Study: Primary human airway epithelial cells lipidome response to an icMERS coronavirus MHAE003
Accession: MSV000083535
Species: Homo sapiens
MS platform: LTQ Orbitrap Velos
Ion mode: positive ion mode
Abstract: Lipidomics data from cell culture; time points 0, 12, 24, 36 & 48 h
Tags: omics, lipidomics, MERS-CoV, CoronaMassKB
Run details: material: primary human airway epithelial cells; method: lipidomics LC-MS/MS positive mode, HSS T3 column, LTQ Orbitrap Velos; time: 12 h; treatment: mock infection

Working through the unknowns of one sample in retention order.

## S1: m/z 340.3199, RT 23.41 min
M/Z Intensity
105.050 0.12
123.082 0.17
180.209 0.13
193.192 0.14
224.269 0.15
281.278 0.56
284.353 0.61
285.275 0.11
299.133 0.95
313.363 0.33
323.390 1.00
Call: The ion is C21H42NO2+. A better scan would help confirm this. Much of the strong signal is not assigned to this ion.

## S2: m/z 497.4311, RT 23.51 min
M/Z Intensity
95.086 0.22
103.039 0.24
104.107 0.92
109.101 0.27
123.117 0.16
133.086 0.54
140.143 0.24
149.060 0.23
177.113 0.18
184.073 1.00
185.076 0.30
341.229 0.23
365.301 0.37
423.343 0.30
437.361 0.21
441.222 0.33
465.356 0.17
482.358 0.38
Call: Small ions: 109.101 C8H13+, 104.107 C5H14NO+, 103.039 C4H7O3+. Often a marker: 104.107 (choline); isomers are possible.

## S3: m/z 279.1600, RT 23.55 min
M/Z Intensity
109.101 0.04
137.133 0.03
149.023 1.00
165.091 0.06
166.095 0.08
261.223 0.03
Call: Assigned ions: 165.091 C10H13O2+, 149.023 C8H5O3+, 109.101 C8H13+. Tentatively Dibutyl phthalate, CCCCOC(=O)c1ccccc1C(=O)OCCCC or a related isomer (C16H22O4, [M+H]+). Class: Benzene and substituted derivatives.
Possible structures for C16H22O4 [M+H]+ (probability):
Dibutyl phthalate, CCCCOC(=O)c1ccccc1C(=O)OCCCC, p=0.50
Diisobutyl phthalate, CC(C)COC(=O)c1ccccc1C(=O)OCC(C)C, p=0.07
MEHP, CCCCC(CC)COC(=O)c1ccccc1C(=O)O, p=0.05
other, p=0.38

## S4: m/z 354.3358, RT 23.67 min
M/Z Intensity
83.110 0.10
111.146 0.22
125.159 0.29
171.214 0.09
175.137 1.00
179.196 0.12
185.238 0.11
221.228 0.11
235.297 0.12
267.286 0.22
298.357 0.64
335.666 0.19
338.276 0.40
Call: Ion formula probably C22H44NO2+. Much of the strong signal is not assigned to this ion.

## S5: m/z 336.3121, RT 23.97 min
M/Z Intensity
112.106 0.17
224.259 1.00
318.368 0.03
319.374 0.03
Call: The ion is C19H38N5+. A better scan would help confirm this. Much of the strong signal is not assigned to this ion.

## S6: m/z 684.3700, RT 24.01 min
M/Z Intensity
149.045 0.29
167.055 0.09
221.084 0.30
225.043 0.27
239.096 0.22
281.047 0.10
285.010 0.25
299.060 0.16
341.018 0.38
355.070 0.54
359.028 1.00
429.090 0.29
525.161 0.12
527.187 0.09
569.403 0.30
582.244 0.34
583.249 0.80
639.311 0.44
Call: Likely siloxane background ion.

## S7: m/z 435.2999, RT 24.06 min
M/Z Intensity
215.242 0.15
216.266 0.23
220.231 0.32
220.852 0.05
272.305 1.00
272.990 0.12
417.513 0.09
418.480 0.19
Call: The ion is C28H39N2O2+. A better scan would help confirm this. Much of the strong signal is not assigned to this ion.

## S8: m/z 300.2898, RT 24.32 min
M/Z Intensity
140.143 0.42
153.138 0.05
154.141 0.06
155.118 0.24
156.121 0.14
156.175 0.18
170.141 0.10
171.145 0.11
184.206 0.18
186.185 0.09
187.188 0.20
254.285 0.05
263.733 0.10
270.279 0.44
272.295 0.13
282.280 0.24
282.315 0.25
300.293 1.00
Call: Peaks explained: 270.279 C17H36NO+, 140.143 C9H18N+. C18H38NO2+; most likely C18H37NO2 as [M+H]+. No structure assigned.
